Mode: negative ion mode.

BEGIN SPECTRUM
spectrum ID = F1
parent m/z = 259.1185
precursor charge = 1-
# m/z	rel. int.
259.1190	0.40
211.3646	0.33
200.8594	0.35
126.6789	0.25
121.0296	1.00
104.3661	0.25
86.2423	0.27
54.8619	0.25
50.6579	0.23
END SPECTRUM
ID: The ion is C12H19O6-. A better scan would help confirm this. Much of the strong signal is not assigned to this ion. It comes off at 24.5 min. CE 30.

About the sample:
Sample origin: Caenorhabditis elegans
Mass spectrometer: Thermo Orbitrap ID-X Tribrid
Time: day 1 adult
Genotype: osm-8(dr170) mutant
Medium: NGM plates with OP50, 51 mM NaCl
Method: negative mode lipidomics, C18
Material: whole worms (day 1 adults)
Sample metadata: sample source: C.Elegans tissue
Data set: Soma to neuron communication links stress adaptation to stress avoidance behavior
